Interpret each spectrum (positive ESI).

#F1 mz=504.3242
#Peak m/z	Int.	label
113.060	1
263.047	21	C13H12O4P+
319.109	43	C17H20O4P+
375.172	100	C21H28O4P+
431.235	45	C25H36O4P+ (loss of C4H11N)
487.297	27	C29H44O4P+ (loss of NH3)
Interpretation: Tentatively CC(C)(C)c1cc2c(c(C(C)(C)C)c1)OP(=O)(O)Oc1c(cc(C(C)(C)C)cc1C(C)(C)C)C2 (C29H43O4P, [M+NH4]+). tR 371 s.
Chance of each structure for C29H43O4P [M+NH4]+: CC(C)(C)c1cc2c(c(C(C)(C)C)c1)OP(=O)(O)Oc1c(cc(C(C)(C)C)cc1C(C)(C)C)C2, p=0.63; something else, p=0.37

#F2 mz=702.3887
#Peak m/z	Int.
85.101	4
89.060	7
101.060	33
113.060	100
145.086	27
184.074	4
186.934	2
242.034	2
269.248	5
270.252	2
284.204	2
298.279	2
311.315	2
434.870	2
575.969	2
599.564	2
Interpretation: Low-mass fragments fit 113.060 C6H9O2+, 101.060 C5H9O2+, 89.060 C4H9O2+. Tentative formulas, best first: C35H60NO11S+, score 0.23. tR 377 s.

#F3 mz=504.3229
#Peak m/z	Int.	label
113.060	1
263.047	22	C13H12O4P+
319.109	42	C17H20O4P+
375.172	100	C21H28O4P+
431.235	42	C25H36O4P+ (loss of C4H11N)
487.298	23	C29H44O4P+ (loss of NH3)
Interpretation: Tentatively CC(C)(C)c1cc2c(c(C(C)(C)C)c1)OP(=O)(O)Oc1c(cc(C(C)(C)C)cc1C(C)(C)C)C2 (C29H43O4P, [M+NH4]+). tR 376 s.
Chance of each structure for C29H43O4P [M+NH4]+: CC(C)(C)c1cc2c(c(C(C)(C)C)c1)OP(=O)(O)Oc1c(cc(C(C)(C)C)cc1C(C)(C)C)C2, p=0.63; something else, p=0.37

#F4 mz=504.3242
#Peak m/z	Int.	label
113.060	48
114.063	20
115.064	5
145.086	2
247.133	1
248.136	2
249.139	1
263.047	20	C13H12O4P+
319.109	42	C17H20O4P+
375.172	100	C21H28O4P+
431.235	43	C25H36O4P+ (loss of C4H11N)
487.297	25	C29H44O4P+ (loss of NH3)
Interpretation: Tentatively CC(C)(C)c1cc2c(c(C(C)(C)C)c1)OP(=O)(O)Oc1c(cc(C(C)(C)C)cc1C(C)(C)C)C2 (C29H43O4P, [M+NH4]+). tR 354 s.
Chance of each structure for C29H43O4P [M+NH4]+: CC(C)(C)c1cc2c(c(C(C)(C)C)c1)OP(=O)(O)Oc1c(cc(C(C)(C)C)cc1C(C)(C)C)C2, p=0.61; something else, p=0.39

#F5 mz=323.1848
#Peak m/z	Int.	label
101.060	64	C5H9O2+
105.070	4
107.049	6	C7H7O+
113.060	100	C6H9O2+
119.070	6	C5H11O3+
133.065	9	C9H9O+
133.101	4	C10H13+
135.080	38	C9H11O+
145.086	32	C7H13O3+
147.081	10	C10H11O+
161.096	23	C11H13O+
185.096	6
203.107	5	C13H15O2+
205.122	10	C13H17O2+
229.122	46	C15H17O2+ (loss of C3H10O3)
233.117	4	C14H17O3+ (loss of C4H10O2)
291.159	15	C17H23O4+ (loss of CH4O)
323.185	8	precursor
Interpretation: Ion formula probably C18H27O5+. tR 339 s.

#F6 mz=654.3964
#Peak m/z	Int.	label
88.039	3
113.060	100	C6H9O2+
131.070	1
177.128	3
179.143	3
207.138	3
221.154	2
235.133	2
249.149	8	C15H21O3+
255.170	9	C13H23N2O3+
279.159	14	C16H23O4+
288.233	1
385.234	21	C19H33N2O6+
551.331	1
Interpretation: Ion formula probably C33H56N3O10+. Class: Carboxylic acids and derivatives. tR 322 s.

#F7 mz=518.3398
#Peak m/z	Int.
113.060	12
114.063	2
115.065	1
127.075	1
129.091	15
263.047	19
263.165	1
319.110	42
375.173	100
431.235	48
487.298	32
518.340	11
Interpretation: Losses from the precursor: CH5N to 487.298. Low-mass fragments fit 129.091 C7H13O2+, 113.060 C6H9O2+. Tentative formulas, best first: C30H49NO4P+, score 0.32. tR 370 s.

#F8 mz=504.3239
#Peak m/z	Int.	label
263.047	21	C13H12O4P+
319.109	44	C17H20O4P+
375.172	100	C21H28O4P+
431.235	46	C25H36O4P+ (loss of C4H11N)
487.297	27	C29H44O4P+ (loss of NH3)
Interpretation: Tentatively CC(C)(C)c1cc2c(c(C(C)(C)C)c1)OP(=O)(O)Oc1c(cc(C(C)(C)C)cc1C(C)(C)C)C2 (C29H43O4P, [M+NH4]+). tR 358 s.
Chance of each structure for C29H43O4P [M+NH4]+: CC(C)(C)c1cc2c(c(C(C)(C)C)c1)OP(=O)(O)Oc1c(cc(C(C)(C)C)cc1C(C)(C)C)C2, p=0.63; something else, p=0.37

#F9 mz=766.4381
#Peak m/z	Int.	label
81.070	11	C6H9+
85.065	29	C5H9O+
101.060	99	C5H9O2+
109.065	13	C7H9O+
113.060	100	C6H9O2+
135.080	13	C9H11O+
141.091	83	C8H13O2+
145.086	99	C7H13O3+
161.096	68	C11H13O+
169.086	36	C9H13O3+
189.112	10	C9H17O4+
199.097	26	C10H15O4+
201.112	100	C10H17O4+
205.123	42	C13H17O2+
223.133	11	C13H19O3+
245.138	23	C12H21O5+
279.159	18	C16H23O4+
323.186	13	C18H27O5+
Interpretation: Ion formula probably C40H64NO13+. tR 357 s.

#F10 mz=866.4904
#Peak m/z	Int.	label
85.065	2
101.060	49	C5H9O2+
113.060	100	C6H9O2+
135.080	2
141.091	6	C8H13O2+
145.086	61	C7H13O3+
161.096	6	C11H13O+
169.087	2
187.112	3
189.112	5	C9H17O4+
199.097	2
201.112	7	C10H17O4+
205.123	2
231.138	2
245.138	5	C12H21O5+
247.133	1
291.159	4
323.186	2
Interpretation: Tentatively C=C(C)C(=O)OCCOCCOCCOCCOCCOCCOc1ccc(C(C)(C)c2ccc(OCCOCCOCCOCCOCCOC(=O)C(=C)C)cc2)cc1 or a related isomer (C45H68O15, [M+NH4]+). Class: Benzene and substituted derivatives. tR 360 s.

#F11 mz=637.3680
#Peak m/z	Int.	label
101.060	5	C5H9O2+
113.060	100	C6H9O2+
114.063	43
115.064	15
116.067	3
135.080	6	C9H11O+
136.084	4
145.086	9	C7H13O3+
146.089	4
161.096	6	C11H13O+
162.099	5
291.159	9	C17H23O4+
292.162	14
293.165	12	C19H21N2O+
294.167	6
336.188	3
337.191	3
588.315	4	C32H46NO9+ (loss of CH7NO)
Interpretation: Ion formula probably C33H53N2O10+. A better scan would help confirm this. tR 344 s.

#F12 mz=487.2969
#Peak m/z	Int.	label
113.060	4
114.063	1
263.047	39	C13H12O4P+
319.109	51	C17H20O4P+
375.172	100	C21H28O4P+
431.235	19	C25H36O4P+ (loss of C4H8)
487.297	2	precursor
Interpretation: Tentatively CC(C)(C)c1cc2c(c(C(C)(C)C)c1)OP(=O)(O)Oc1c(cc(C(C)(C)C)cc1C(C)(C)C)C2 (C29H43O4P, [M+H]+). Class: Organic phosphoric acids and derivatives. tR 354 s.
Chance of each structure for C29H43O4P [M+H]+: CC(C)(C)c1cc2c(c(C(C)(C)C)c1)OP(=O)(O)Oc1c(cc(C(C)(C)C)cc1C(C)(C)C)C2, p=0.54; CC(C)(C)c1ccc2c(C(C)(C)C)c1Cc1c(C(C)(C)C)ccc(c1C(C)(C)C)OP(=O)(O)O2, p=0.04; COP1(=O)Oc2c(cc(C(C)(C)C)cc2C(C)(C)C)-c2cc(C(C)(C)C)cc(C(C)(C)C)c2O1, p=0.04; CC(C)(C)c1cc2c(c(C(C)(C)C)c1)Cc1c(cc(C(C)(C)C)cc1C(C)(C)C)OP(=O)(O)O2, p=0.04; something else, p=0.34

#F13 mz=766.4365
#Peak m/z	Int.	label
89.060	2
101.060	12	C5H9O2+
113.060	100	C6H9O2+
133.086	1
135.080	2
145.086	35	C7H13O3+
161.096	8	C11H13O+
205.122	3
247.134	2
291.159	3
335.185	2
766.435	2	precursor
Interpretation: Ion formula probably C40H64NO13+. tR 341 s.
Chance of each structure for C40H60O13 [M+NH4]+: COC1CC(OC2C(O)CC(OC3C(C)OC(OC4CC5=CCC6C(=O)C(c7ccoc7C)CCC6C5(C)CC4O)CC3OC)OC2C)OC(C)C1O, p=0.20; something else, p=0.80

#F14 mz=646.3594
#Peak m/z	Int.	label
89.060	4
113.060	100	C6H9O2+
133.065	1
133.086	5
135.080	6	C9H11O+
157.086	2
161.096	18	C11H13O+
171.080	1
187.112	2
205.122	5	C13H17O2+
223.133	3
249.149	7	C15H21O3+
273.148	3
291.159	31	C17H23O4+
317.175	5	C19H25O4+
Interpretation: Tentatively C=C(C)C(=O)OCCOCCOCCOc1ccc(C(C)(C)c2ccc(OCCOCCOCCOC(=O)C(=C)C)cc2)cc1 or a related isomer (C35H48O10, [M+NH4]+). Class: Benzene and substituted derivatives. tR 329 s.
Chance of each structure for C35H48O10 [M+NH4]+: C=C(C)C(=O)OCCOCCOCCOc1ccc(C(C)(C)c2ccc(OCCOCCOCCOC(=O)C(=C)C)cc2)cc1, p=0.21; C=C(C)C(=O)OCCOCCOCCOCCOc1ccc(C(C)(C)c2ccc(OCCOCCOC(=O)C(=C)C)cc2)cc1, p=0.16; C=C(C)C(=O)OCCOC(C)Oc1ccc(C(C)(C)c2ccc(OC(C)OC(C)OC(C)OCCOC(=O)C(=C)C)cc2)cc1, p=0.03; something else, p=0.60

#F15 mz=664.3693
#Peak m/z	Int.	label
89.060	3
113.060	100	C6H9O2+
131.070	13	C6H11O3+
133.086	4
135.080	5	C9H11O+
161.096	6	C11H13O+
175.097	1
205.122	3
219.123	2
223.133	1
247.133	2
267.159	15	C15H23O4+
291.159	12	C17H23O4+
311.185	3
335.185	16	C19H27O5+
353.196	12	C19H29O6+
397.222	1
Interpretation: Likely formula C35H50O11 ([M+NH4]+, ion C35H54NO11+). Class: Benzene and substituted derivatives. tR 316 s.

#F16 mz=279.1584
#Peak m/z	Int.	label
101.060	52	C5H9O2+
107.049	6	C7H7O+
113.060	100	C6H9O2+
123.117	2
125.023	2
133.065	2
135.081	36	C9H11O+
145.086	83	C7H13O3+
149.024	10	C8H5O3+
153.055	2
159.080	2
161.096	4	C11H13O+
167.058	2
203.107	3
219.138	2
229.122	4	C15H17O2+ (loss of CH6O2)
247.133	9	C15H19O3+ (loss of CH4O)
279.159	9	precursor
Interpretation: Ion formula probably C16H23O4+. tR 349 s.

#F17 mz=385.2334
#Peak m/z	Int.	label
88.039	35	C3H6NO2+
113.060	100	C6H9O2+
131.070	2
133.065	2
135.081	2
179.107	2
212.165	4	C12H22NO2+
255.170	37	C13H23N2O3+
299.196	1
323.258	2
385.234	92	precursor
Interpretation: Tentatively C=C(C)C(=O)OCCOC(=O)NC1CC(C)(C)CC(C)(CNC(=O)OC)C1 or a related isomer (C19H32N2O6, [M+H]+). Class: Carboxylic acids and derivatives. tR 332 s.
Chance of each structure for C19H32N2O6 [M+H]+: C=C(C)C(=O)OCCOC(=O)NC1CC(C)(C)CC(C)(CNC(=O)OC)C1, p=0.41; C=C(C)C(=O)OCCOC(=O)NCC1(C)CC(NC(=O)OC)CC(C)(C)C1 (in silico), p=0.08; something else, p=0.51

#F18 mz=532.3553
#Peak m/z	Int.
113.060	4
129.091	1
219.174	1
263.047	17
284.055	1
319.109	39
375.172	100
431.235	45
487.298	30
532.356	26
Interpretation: Losses from the precursor: C2H7N to 487.298. Tentative formulas, best first: C31H51NO4P+, score 0.38. tR 371 s.

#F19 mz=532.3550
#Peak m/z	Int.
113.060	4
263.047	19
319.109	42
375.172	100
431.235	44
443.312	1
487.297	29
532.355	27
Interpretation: Losses from the precursor: C2H7N to 487.297. Tentative formulas, best first: C31H51NO4P+, score 0.39. tR 380 s.

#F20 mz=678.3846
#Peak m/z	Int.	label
89.060	2
101.060	5	C5H9O2+
113.060	100	C6H9O2+
119.049	5	C8H7O+
133.065	2
133.086	1
135.081	3
145.032	1
145.086	17	C7H13O3+
161.096	17	C11H13O+
205.122	6	C13H17O2+
229.122	1
291.159	11	C17H23O4+
323.185	2
335.185	6	C19H27O5+
367.212	2
379.211	2
629.334	2
Interpretation: Likely formula C36H52O11 ([M+NH4]+, ion C36H56NO11+). Class: Benzene and substituted derivatives. tR 355 s.

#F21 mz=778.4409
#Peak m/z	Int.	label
88.039	3
101.060	14	C5H9O2+
113.060	100	C6H9O2+
141.091	2
145.086	15	C7H13O3+
161.096	4
166.050	6	C8H8NO3+
189.112	2
199.096	2
201.112	3
205.123	2
236.092	3
255.170	10
262.180	3
278.175	7	C16H24NO3+
348.217	5	C20H30NO4+
385.234	7
420.238	6	C23H34NO6+
Interpretation: Likely formula C41H60O13 ([M+NH4]+, ion C41H64NO13+). Class: Benzene and substituted derivatives. A better scan would help confirm this. tR 366 s.
Chance of each structure for C41H60O13 [M+NH4]+: C=C(C)C(=O)OCCOCCOCCOCCOCCOc1ccc(C(C)(C)c2ccc(OCCOCCOCCOCCOC(=O)C(=C)C)cc2)cc1, p=0.22; something else, p=0.78

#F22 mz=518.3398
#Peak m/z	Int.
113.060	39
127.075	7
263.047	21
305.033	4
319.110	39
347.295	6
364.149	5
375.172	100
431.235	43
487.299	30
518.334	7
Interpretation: Losses from the precursor: CH5N to 487.299. Low-mass fragments fit 113.060 C6H9O2+. Tentative formulas, best first: C30H49NO4P+, score 0.28. tR 376 s.

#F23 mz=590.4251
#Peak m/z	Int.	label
89.060	36
113.060	31	C6H9O2+
121.065	29	C8H9O+
133.086	26
135.080	57	C9H11O+
145.086	7	C7H13O3+
147.081	7	C10H11O+
161.096	100	C11H13O+
165.091	17	C10H13O2+
177.112	7
179.107	14	C11H15O2+
199.097	19	C10H15O4+
205.122	66	C13H17O2+
209.117	7	C12H17O3+
223.133	36	C13H19O3+
247.206	9	C17H27O+
291.232	17	C19H31O2+
431.243	7
Interpretation: Likely formula C31H56O9 ([M+NH4]+, ion C31H60NO9+). tR 337 s.
Chance of each structure for C31H56O9 [M+NH4]+: CCCCCCCCCc1ccc(OCCOCCOCCOCCOCCOCCOCCOCCO)cc1, p=0.48; CCCCCCC(C)(C)c1ccc(OCCOCCOCCOCCOCCOCCOCCOCCO)cc1, p=0.03; CCCCCCCCCc1ccccc1OCCOCCOCCOCCOCCOCCOCCOCCO, p=0.03; something else, p=0.46

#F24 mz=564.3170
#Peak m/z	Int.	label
87.044	100	C4H7O2+
101.060	8	C5H9O2+
113.060	70	C6H9O2+
114.063	8
131.070	12	C6H11O3+
135.081	24	C9H11O+
143.107	8	C8H15O2+
145.086	22	C7H13O3+
161.096	13	C11H13O+
221.118	6	C13H17O3+
223.133	6	C13H19O3+
229.123	5	C15H17O2+
247.133	6	C15H19O3+
265.144	48	C15H21O4+
279.159	26	C16H23O4+
309.170	12	C17H25O5+
323.185	10	C18H27O5+
515.263	6	C29H39O8+ (loss of CH7NO)
Interpretation: Ion formula probably C30H46NO9+. Another ion of the same compound would help confirm this. tR 322 s.

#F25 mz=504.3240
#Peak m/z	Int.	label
263.046	22	C13H12O4P+
319.109	44	C17H20O4P+
375.172	100	C21H28O4P+
431.234	43	C25H36O4P+ (loss of C4H11N)
487.297	25	C29H44O4P+ (loss of NH3)
Interpretation: Tentatively CC(C)(C)c1cc2c(c(C(C)(C)C)c1)OP(=O)(O)Oc1c(cc(C(C)(C)C)cc1C(C)(C)C)C2 (C29H43O4P, [M+NH4]+). tR 365 s.
Chance of each structure for C29H43O4P [M+NH4]+: CC(C)(C)c1cc2c(c(C(C)(C)C)c1)OP(=O)(O)Oc1c(cc(C(C)(C)C)cc1C(C)(C)C)C2, p=0.63; something else, p=0.37

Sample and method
Species: Homo sapiens
Acquired on: Q Exactive
Clinical group: no disease reported
Material: tooth powder
Method: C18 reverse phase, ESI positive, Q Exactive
Extract: methanol-water (1:1)
Dataset: phase2 1000 teeth
